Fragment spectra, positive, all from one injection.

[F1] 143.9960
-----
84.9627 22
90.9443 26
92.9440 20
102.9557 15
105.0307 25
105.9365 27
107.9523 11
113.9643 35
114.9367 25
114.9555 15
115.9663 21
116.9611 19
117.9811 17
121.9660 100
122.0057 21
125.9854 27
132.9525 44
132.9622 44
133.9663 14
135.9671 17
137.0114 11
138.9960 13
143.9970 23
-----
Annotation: Neutral losses: H2O to 125.9854, C2H4 to 115.9663. tR 10.0 min.

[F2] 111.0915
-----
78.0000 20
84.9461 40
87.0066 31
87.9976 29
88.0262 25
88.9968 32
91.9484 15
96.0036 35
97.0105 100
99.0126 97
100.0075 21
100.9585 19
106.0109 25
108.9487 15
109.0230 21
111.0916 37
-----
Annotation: Ion formula probably C6H11N2+. This spectrum alone may not be enough to confirm it. Much of the strong signal is not assigned to this ion. tR 10.0 min.

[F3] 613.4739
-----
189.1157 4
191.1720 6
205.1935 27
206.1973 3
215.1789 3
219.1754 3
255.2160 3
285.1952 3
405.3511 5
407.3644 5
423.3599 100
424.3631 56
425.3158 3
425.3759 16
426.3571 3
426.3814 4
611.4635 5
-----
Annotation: C39H63O5+; most likely C39H62O5 as [M+H]+. No structure assigned. The selected precursor is its M+2 isotope peak. tR 8.7 min.

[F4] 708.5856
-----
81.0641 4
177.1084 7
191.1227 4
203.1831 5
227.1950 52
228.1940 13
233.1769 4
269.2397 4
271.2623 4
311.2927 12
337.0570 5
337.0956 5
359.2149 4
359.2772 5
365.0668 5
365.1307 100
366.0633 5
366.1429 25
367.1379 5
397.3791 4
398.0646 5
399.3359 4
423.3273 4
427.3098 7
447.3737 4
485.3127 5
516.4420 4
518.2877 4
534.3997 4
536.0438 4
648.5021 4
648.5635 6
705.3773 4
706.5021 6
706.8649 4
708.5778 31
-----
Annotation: Ranked ion formulas (unconfirmed): C39H83NO7P+ (82% of fragment height). tR 9.6 min.

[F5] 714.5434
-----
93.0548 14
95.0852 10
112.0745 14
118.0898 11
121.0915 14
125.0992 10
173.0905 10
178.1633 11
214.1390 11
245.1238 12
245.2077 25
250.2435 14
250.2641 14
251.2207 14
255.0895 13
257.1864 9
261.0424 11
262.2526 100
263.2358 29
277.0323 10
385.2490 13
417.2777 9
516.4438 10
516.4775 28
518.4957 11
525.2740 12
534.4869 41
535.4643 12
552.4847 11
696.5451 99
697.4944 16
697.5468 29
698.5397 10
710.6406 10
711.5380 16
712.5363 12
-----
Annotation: A weak lead: HexCer 34:2;O3, C40H75NO9, [M+H]+. tR 8.5 min.
Peak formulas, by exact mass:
- 696.5451: C40H74NO8+
- 534.4869: C34H64NO3+
- 518.4957: C34H64NO2+
- 516.4775: C34H62NO2+
- 385.2490: C28H33O+
- 263.2358: C18H31O+
- 262.2526: C18H32N+
- 112.0745: C6H10NO+
- 95.0852: C7H11+
- 93.0548: C3H9O3+

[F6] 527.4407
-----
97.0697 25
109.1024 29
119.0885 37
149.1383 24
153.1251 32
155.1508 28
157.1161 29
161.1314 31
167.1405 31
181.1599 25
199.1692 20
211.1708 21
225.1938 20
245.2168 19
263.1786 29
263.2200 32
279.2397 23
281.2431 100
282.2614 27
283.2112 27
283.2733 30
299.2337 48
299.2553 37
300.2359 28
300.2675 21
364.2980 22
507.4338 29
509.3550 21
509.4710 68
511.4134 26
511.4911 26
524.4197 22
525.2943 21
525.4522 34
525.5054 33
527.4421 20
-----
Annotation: Neutral losses: HF to 507.4338. By mass alone: 149.1383 C5H17N4O+, 109.1024 C8H13+. tR 9.1 min.

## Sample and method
Species: Homo sapiens
MS platform: maXis
Study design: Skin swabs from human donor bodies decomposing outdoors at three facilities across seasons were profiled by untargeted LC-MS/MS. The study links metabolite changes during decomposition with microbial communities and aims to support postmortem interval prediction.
Treatment: decomposition of donor body outdoors
Method: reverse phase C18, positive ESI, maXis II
Extract: 80% methanol
Clinical group: deceased
Material: skin swab
Dataset: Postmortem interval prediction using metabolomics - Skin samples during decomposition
